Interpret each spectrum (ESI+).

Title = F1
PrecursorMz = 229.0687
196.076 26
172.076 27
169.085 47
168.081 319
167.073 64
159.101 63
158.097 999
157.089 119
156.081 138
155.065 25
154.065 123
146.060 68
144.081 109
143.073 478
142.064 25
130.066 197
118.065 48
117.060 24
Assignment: Small ions: 156.081 C11H10N+. Retention time: 166 s.

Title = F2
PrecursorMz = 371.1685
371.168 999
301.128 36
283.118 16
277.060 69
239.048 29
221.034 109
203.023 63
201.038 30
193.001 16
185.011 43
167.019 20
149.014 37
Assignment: Best ion formula, uncertain: C16H28NaO8+. This scan alone may not settle the call. Retention time: 172 s.

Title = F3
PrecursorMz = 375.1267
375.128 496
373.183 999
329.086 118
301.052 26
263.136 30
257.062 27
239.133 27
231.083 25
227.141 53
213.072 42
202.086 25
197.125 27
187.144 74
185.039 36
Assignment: Best ion formula, uncertain: C14H24NaO10+. This scan alone may not settle the call. Some main peaks are unassigned, so the spectrum may be mixed. Retention time: 189 s.

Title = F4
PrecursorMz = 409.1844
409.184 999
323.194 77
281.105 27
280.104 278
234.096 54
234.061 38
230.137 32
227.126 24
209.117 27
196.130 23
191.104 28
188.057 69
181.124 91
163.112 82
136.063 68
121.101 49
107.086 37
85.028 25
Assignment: Best ion formula, uncertain: C19H30NaO8+. This scan alone may not settle the call. Retention time: 193 s.

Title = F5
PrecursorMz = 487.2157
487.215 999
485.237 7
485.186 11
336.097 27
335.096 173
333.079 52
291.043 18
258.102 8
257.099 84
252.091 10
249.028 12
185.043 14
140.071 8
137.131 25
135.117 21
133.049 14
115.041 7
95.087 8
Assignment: Likely formula C21H36O11 ([M+Na]+, ion C21H36NaO11+). Confidence 0.76. Retention time: 205 s.

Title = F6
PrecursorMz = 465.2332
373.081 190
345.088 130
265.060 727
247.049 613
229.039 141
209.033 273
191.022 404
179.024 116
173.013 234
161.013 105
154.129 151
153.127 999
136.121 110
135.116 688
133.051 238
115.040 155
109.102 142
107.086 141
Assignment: Best ion formula, uncertain: C21H37O11+. Some main peaks are unassigned, so the spectrum may be mixed. Retention time: 206 s.

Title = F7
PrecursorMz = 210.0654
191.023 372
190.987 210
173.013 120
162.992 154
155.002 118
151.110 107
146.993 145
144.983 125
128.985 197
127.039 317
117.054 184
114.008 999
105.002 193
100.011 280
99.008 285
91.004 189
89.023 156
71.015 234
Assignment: Likely metal adduct ion. Confidence 0.50. Retention time: 209 s.

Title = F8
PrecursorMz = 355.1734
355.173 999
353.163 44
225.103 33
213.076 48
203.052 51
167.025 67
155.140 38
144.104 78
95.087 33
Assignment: Best ion formula, uncertain: C16H28NaO7+. This scan alone may not settle the call. Retention time: 223 s.

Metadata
Source given for the study: food metagenome
Mass spectrometer: maXis
Extract: ethanol
Material: food and beverage
Method: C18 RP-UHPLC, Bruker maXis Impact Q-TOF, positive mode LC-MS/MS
Data set: Global Foodomics dataset 3500
Tags: food
